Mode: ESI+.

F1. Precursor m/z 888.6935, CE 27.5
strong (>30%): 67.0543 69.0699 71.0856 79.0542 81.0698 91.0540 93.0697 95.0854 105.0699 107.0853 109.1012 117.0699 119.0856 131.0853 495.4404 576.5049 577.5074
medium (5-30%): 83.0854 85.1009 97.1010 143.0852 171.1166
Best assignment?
By mass alone: 171.1166 C13H15+, 143.0852 C11H11+, 131.0853 C10H11+, 119.0856 C9H11+, 117.0699 C9H9+, 109.1012 C8H13+, 107.0853 C8H11+, 105.0699 C8H9+, 97.1010 C7H13+, 95.0854 C7H11+, 93.0697 C7H9+, 91.0540 C7H7+, 85.1009 C6H13+, 83.0854 C6H11+, 81.0698 C6H9+, 79.0542 C6H7+, 71.0856 C5H11+, 69.0699 C5H9+, 67.0543 C5H7+. Often a marker: 91.0540 (benzyl or tropylium); isomers are possible. Formula: undetermined. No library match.

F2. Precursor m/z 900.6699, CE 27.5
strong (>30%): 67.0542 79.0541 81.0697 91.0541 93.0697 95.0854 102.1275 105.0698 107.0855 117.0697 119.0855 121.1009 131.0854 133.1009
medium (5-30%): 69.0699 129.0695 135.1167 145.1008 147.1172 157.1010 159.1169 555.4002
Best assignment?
By mass alone: 159.1169 C12H15+, 157.1010 C12H13+, 145.1008 C11H13+, 135.1167 C10H15+, 133.1009 C10H13+, 131.0854 C10H11+, 129.0695 C10H9+, 119.0855 C9H11+, 117.0697 C9H9+, 107.0855 C8H11+, 105.0698 C8H9+, 102.1275 C6H16N+, 95.0854 C7H11+, 93.0697 C7H9+, 91.0541 C7H7+, 81.0697 C6H9+, 79.0541 C6H7+, 69.0699 C5H9+, 67.0542 C5H7+. Often a marker: 91.0541 (benzyl or tropylium); isomers are possible. Formula: undetermined. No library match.

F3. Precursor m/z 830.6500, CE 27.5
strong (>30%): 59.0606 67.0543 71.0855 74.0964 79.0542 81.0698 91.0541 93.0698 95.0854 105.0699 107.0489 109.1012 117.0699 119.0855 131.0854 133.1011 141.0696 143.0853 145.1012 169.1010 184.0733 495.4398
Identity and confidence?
By mass alone: 169.1010 C13H13+, 145.1012 C11H13+, 143.0853 C11H11+, 141.0696 C11H9+, 133.1011 C10H13+, 131.0854 C10H11+, 119.0855 C9H11+, 117.0699 C9H9+, 109.1012 C8H13+, 107.0489 C7H7O+, 105.0699 C8H9+, 95.0854 C7H11+, 93.0698 C7H9+, 91.0541 C7H7+, 81.0698 C6H9+, 79.0542 C6H7+, 74.0964 C4H12N+, 71.0855 C5H11+, 67.0543 C5H7+, 59.0606 C2H7N2+. Often a marker: 91.0541 (benzyl or tropylium); isomers are possible. Formula: undetermined. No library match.

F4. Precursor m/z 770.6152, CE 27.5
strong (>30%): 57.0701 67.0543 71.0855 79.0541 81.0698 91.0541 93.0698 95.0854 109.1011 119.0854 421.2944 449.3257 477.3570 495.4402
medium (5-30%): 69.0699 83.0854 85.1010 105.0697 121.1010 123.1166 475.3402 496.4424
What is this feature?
By mass alone: 119.0854 C9H11+, 109.1011 C8H13+, 105.0697 C8H9+, 95.0854 C7H11+, 93.0698 C7H9+, 91.0541 C7H7+, 85.1010 C6H13+, 83.0854 C6H11+, 81.0698 C6H9+, 79.0541 C6H7+, 71.0855 C5H11+, 69.0699 C5H9+, 67.0543 C5H7+, 57.0701 C4H9+. Often a marker: 91.0541 (benzyl or tropylium); isomers are possible. Formula: undetermined. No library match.

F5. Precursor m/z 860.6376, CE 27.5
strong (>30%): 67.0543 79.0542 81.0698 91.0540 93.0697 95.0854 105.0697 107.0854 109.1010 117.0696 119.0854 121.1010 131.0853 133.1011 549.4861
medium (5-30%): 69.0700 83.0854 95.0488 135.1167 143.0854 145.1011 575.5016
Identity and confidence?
By mass alone: 145.1011 C11H13+, 143.0854 C11H11+, 135.1167 C10H15+, 133.1011 C10H13+, 131.0853 C10H11+, 119.0854 C9H11+, 117.0696 C9H9+, 109.1010 C8H13+, 107.0854 C8H11+, 105.0697 C8H9+, 95.0854 C7H11+, 95.0488 C6H7O+, 93.0697 C7H9+, 91.0540 C7H7+, 83.0854 C6H11+, 81.0698 C6H9+, 79.0542 C6H7+, 69.0700 C5H9+, 67.0543 C5H7+. Often a marker: 91.0540 (benzyl or tropylium); isomers are possible. Formula: undetermined. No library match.

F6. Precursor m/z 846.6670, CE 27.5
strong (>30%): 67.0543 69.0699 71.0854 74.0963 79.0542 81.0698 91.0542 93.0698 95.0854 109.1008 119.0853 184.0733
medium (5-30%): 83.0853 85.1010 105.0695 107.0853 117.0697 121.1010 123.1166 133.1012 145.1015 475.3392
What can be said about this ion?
By mass alone: 133.1012 C10H13+, 119.0853 C9H11+, 117.0697 C9H9+, 109.1008 C8H13+, 107.0853 C8H11+, 105.0695 C8H9+, 95.0854 C7H11+, 93.0698 C7H9+, 91.0542 C7H7+, 85.1010 C6H13+, 83.0853 C6H11+, 81.0698 C6H9+, 79.0542 C6H7+, 74.0963 C4H12N+, 71.0854 C5H11+, 69.0699 C5H9+, 67.0543 C5H7+. Often a marker: 91.0542 (benzyl or tropylium); isomers are possible. Formula: undetermined. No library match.

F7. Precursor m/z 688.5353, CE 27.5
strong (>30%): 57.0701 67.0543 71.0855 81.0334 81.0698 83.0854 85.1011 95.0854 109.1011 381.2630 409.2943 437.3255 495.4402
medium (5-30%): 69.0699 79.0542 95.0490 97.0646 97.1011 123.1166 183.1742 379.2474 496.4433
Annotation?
By mass alone: 109.1011 C8H13+, 97.1011 C7H13+, 97.0646 C6H9O+, 95.0854 C7H11+, 95.0490 C6H7O+, 85.1011 C6H13+, 83.0854 C6H11+, 81.0698 C6H9+, 81.0334 C5H5O+, 79.0542 C6H7+, 71.0855 C5H11+, 69.0699 C5H9+, 67.0543 C5H7+, 57.0701 C4H9+. Formula: undetermined. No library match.

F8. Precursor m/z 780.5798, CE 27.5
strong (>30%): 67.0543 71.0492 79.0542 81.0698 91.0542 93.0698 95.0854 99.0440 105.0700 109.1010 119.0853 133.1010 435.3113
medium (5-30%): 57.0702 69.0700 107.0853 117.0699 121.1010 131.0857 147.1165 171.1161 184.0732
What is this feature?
By mass alone: 171.1161 C13H15+, 147.1165 C11H15+, 133.1010 C10H13+, 131.0857 C10H11+, 119.0853 C9H11+, 117.0699 C9H9+, 109.1010 C8H13+, 107.0853 C8H11+, 105.0700 C8H9+, 99.0440 C5H7O2+, 95.0854 C7H11+, 93.0698 C7H9+, 91.0542 C7H7+, 81.0698 C6H9+, 79.0542 C6H7+, 71.0492 C4H7O+, 69.0700 C5H9+, 67.0543 C5H7+, 57.0702 C4H9+. Often a marker: 91.0542 (benzyl or tropylium); isomers are possible. Formula: undetermined. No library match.

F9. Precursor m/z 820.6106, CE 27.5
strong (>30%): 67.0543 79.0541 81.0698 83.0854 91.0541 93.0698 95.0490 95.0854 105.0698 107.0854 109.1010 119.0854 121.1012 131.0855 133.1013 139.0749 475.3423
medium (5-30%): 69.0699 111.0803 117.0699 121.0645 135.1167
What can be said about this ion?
By mass alone: 135.1167 C10H15+, 133.1013 C10H13+, 131.0855 C10H11+, 121.0645 C8H9O+, 119.0854 C9H11+, 117.0699 C9H9+, 111.0803 C7H11O+, 109.1010 C8H13+, 107.0854 C8H11+, 105.0698 C8H9+, 95.0854 C7H11+, 95.0490 C6H7O+, 93.0698 C7H9+, 91.0541 C7H7+, 83.0854 C6H11+, 81.0698 C6H9+, 79.0541 C6H7+, 69.0699 C5H9+, 67.0543 C5H7+. Often a marker: 91.0541 (benzyl or tropylium); isomers are possible. Formula: undetermined. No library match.

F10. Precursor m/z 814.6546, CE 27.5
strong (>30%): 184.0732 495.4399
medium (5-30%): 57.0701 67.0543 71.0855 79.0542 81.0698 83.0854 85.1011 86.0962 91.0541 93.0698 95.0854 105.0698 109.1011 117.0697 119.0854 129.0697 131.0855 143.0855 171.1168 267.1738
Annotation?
By mass alone: 171.1168 C13H15+, 143.0855 C11H11+, 131.0855 C10H11+, 129.0697 C10H9+, 119.0854 C9H11+, 117.0697 C9H9+, 109.1011 C8H13+, 105.0698 C8H9+, 95.0854 C7H11+, 93.0698 C7H9+, 91.0541 C7H7+, 86.0962 C5H12N+, 85.1011 C6H13+, 83.0854 C6H11+, 81.0698 C6H9+, 79.0542 C6H7+, 71.0855 C5H11+, 67.0543 C5H7+, 57.0701 C4H9+. Often a marker: 91.0541 (benzyl or tropylium); isomers are possible. Formula: undetermined. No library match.

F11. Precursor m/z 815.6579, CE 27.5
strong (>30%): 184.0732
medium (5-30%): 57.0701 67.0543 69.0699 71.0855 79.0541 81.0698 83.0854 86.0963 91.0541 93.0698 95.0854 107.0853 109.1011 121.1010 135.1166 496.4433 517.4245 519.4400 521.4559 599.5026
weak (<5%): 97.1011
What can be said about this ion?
By mass alone: 135.1166 C10H15+, 109.1011 C8H13+, 107.0853 C8H11+, 95.0854 C7H11+, 93.0698 C7H9+, 91.0541 C7H7+, 86.0963 C5H12N+, 83.0854 C6H11+, 81.0698 C6H9+, 79.0541 C6H7+, 71.0855 C5H11+, 69.0699 C5H9+, 67.0543 C5H7+, 57.0701 C4H9+. Formula: undetermined. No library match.

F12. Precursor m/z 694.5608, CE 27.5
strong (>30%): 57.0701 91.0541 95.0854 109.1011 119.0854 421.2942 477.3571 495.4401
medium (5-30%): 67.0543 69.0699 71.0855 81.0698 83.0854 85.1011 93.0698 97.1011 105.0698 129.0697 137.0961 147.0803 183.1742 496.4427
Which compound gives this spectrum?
Tentative formulas, best first: C41H76NO7+ 0.89. If C41H76NO7+: main product ions: 495.4401 C31H59O4+, 477.3571 C29H49O5+, 421.2942 C25H41O5+, 183.1742 C12H23O+, 147.0803 C10H11O+, 137.0961 C9H13O+, 129.0697 C10H9+, 119.0854 C9H11+, 109.1011 C8H13+, 105.0698 C8H9+, 97.1011 C7H13+, 95.0854 C7H11+, 93.0698 C7H9+, 91.0541 C7H7+, 85.1011 C6H13+, 83.0854 C6H11+, 81.0698 C6H9+, 71.0855 C5H11+, 69.0699 C5H9+, 67.0543 C5H7+, 57.0701 C4H9+. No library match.

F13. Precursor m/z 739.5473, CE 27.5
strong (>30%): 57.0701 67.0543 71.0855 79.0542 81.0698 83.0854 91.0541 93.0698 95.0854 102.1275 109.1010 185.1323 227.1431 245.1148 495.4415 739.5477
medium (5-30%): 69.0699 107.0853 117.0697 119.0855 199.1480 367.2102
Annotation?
By mass alone: 119.0855 C9H11+, 117.0697 C9H9+, 109.1010 C8H13+, 107.0853 C8H11+, 102.1275 C6H16N+, 95.0854 C7H11+, 93.0698 C7H9+, 91.0541 C7H7+, 83.0854 C6H11+, 81.0698 C6H9+, 79.0542 C6H7+, 71.0855 C5H11+, 69.0699 C5H9+, 67.0543 C5H7+, 57.0701 C4H9+. Often a marker: 91.0541 (benzyl or tropylium); isomers are possible. Formula: undetermined. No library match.

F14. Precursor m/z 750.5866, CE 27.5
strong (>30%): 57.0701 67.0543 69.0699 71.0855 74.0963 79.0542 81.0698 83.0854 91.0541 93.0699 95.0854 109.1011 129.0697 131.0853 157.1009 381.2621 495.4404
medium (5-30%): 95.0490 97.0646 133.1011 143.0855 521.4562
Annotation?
Tentative formulas, best first: C44H80NO8+ 0.85. Top candidate: [M+H]+ of C44H79NO8. If C44H80NO8+: fragments: 521.4562 C33H61O4+, 495.4404 C31H59O4+, 381.2621 C22H37O5+, 157.1009 C12H13+, 143.0855 C11H11+, 133.1011 C10H13+, 131.0853 C10H11+, 129.0697 C10H9+, 109.1011 C8H13+, 97.0646 C6H9O+, 95.0854 C7H11+, 95.0490 C6H7O+, 93.0699 C7H9+, 91.0541 C7H7+, 83.0854 C6H11+, 81.0698 C6H9+, 79.0542 C6H7+, 74.0963 C4H12N+, 71.0855 C5H11+, 69.0699 C5H9+, 67.0543 C5H7+, 57.0701 C4H9+. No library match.

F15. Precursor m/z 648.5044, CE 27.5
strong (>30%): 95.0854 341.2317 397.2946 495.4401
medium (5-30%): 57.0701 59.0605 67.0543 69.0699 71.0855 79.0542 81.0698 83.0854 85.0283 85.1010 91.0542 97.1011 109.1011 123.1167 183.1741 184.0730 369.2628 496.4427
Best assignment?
By mass alone: 109.1011 C8H13+, 97.1011 C7H13+, 95.0854 C7H11+, 91.0542 C7H7+, 85.1010 C6H13+, 85.0283 C4H5O2+, 83.0854 C6H11+, 81.0698 C6H9+, 79.0542 C6H7+, 71.0855 C5H11+, 69.0699 C5H9+, 67.0543 C5H7+, 59.0605 C2H7N2+, 57.0701 C4H9+. Formula: undetermined. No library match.
